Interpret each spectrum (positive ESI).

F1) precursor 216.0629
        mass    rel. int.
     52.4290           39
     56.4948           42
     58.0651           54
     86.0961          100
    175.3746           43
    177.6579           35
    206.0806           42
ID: Ion formula probably C5H15NO6P+. A better scan would help confirm this. Some main peaks are unassigned, so the spectrum may be mixed. RT 662 s. Energy setting: 50.

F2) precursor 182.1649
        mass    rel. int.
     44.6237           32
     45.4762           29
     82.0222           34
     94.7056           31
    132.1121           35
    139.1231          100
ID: Ion C10H20N3+, likely [M+H]+ of C10H19N3; structure open. Some main peaks are unassigned, so the spectrum may be mixed. RT 662 s. Energy setting: 50.

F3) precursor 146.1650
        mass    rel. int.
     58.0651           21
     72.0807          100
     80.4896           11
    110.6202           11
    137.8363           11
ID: Ion C7H20N3+, likely [M+H]+ of C7H19N3; structure open. Estimated probability 0.88. RT 662 s. Energy setting: 50.
Possible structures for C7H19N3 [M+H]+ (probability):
37% spermidine, NCCCCNCCCN
5% N,N-Bis(3-aminopropyl)methylamine, CN(CCCN)CCCN
58% other
Assigned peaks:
72.0807 C4H10N+ (loss of C3H10N2)
58.0651 C3H8N+ (loss of C4H12N2)

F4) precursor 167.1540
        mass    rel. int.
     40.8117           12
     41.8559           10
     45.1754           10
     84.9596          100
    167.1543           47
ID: Reads as inorganic or metal-containing ion. A better scan would help confirm this. Estimated probability 0.78. The spectrum may be mixed. RT 662 s. Energy setting: 50.

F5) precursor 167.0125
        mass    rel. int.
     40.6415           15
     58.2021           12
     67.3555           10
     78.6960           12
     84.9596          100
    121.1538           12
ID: Reads as inorganic or metal-containing ion. A better scan would help confirm this. Estimated probability 0.78. RT 663 s. Energy setting: 50.

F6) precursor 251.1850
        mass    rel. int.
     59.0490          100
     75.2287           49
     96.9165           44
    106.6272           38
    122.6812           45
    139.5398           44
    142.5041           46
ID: Ion formula probably C12H27O5+. A better scan would help confirm this. Some main peaks are unassigned, so the spectrum may be mixed. RT 663 s. Energy setting: 50.

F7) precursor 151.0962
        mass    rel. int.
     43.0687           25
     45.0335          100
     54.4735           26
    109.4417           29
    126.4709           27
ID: The ion is C6H15O4+. A better scan would help confirm this. Some main peaks are unassigned, so the spectrum may be mixed. RT 663 s. Energy setting: 50.

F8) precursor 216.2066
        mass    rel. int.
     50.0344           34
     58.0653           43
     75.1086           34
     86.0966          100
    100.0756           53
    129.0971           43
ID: Ion formula probably C11H26N3O+. Estimated probability 0.52. The spectrum may be mixed. RT 663 s. Energy setting: 50.
Assigned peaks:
100.0756 C5H10NO+
86.0966 C5H12N+
58.0653 C3H8N+

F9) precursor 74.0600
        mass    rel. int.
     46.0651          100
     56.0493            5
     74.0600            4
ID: Tentatively Dimethylformamide, CN(C)C=O (C3H7NO, [M+H]+). Estimated probability 0.53. The spectrum may be mixed. RT 663 s. Energy setting: 50.
Possible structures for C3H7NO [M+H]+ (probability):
53% Dimethylformamide, CN(C)C=O
13% N-Methylacetamide, CNC(C)=O
4% Aminoacetone, CC(=O)CN
3% Propanamide, CCC(N)=O
27% other
Assigned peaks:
74.0600 C3H8NO+ precursor
56.0493 C3H6N+ (loss of H2O)
46.0651 C2H8N+ (loss of CO)

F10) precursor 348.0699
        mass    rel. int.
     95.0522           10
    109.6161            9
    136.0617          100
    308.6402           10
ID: Ion C10H15N5O7P+, likely [M+H]+ of C10H14N5O7P; structure open. A better scan would help confirm this. Estimated probability 0.79. RT 664 s. Energy setting: 50.
Possible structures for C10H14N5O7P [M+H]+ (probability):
43% adenosine 5'-monophosphate, Nc1ncnc2c1ncn2C1OC(COP(=O)(O)O)C(O)C1O
11% 2'-Adenylic acid, Nc1ncnc2c1ncn2C1OC(CO)C(O)C1OP(=O)(O)O
3% 3'-AMP, Nc1ncnc2c1ncn2C1OC(CO)C(OP(=O)(O)O)C1O
43% other
Assigned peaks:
136.0617 C5H6N5+

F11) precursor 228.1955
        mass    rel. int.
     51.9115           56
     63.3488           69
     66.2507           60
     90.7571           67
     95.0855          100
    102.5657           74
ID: Ion formula probably C13H26NO2+. A better scan would help confirm this. Some main peaks are unassigned, so the spectrum may be mixed. RT 664 s. Energy setting: 50.

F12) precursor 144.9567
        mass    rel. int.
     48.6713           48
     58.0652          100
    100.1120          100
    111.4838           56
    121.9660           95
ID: Reads as inorganic or metal-containing ion. A better scan would help confirm this. Estimated probability 0.78. RT 664 s. Energy setting: 50.

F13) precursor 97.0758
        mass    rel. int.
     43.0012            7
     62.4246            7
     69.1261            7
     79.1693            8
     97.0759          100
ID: The ion is C5H9N2+. A better scan would help confirm this. RT 664 s. Energy setting: 50.

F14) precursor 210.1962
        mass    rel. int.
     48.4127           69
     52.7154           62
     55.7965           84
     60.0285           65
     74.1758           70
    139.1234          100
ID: Ion formula probably C12H24N3+. Some main peaks are unassigned, so the spectrum may be mixed. RT 664 s. Energy setting: 50.

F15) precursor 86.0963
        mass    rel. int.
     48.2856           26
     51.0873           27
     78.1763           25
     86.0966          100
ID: Ion formula probably C5H12N+. A better scan would help confirm this. RT 664 s. Energy setting: 50.

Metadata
Instrument: Thermo Orbitrap Exploris 240
Run type: pooled QC
Sample: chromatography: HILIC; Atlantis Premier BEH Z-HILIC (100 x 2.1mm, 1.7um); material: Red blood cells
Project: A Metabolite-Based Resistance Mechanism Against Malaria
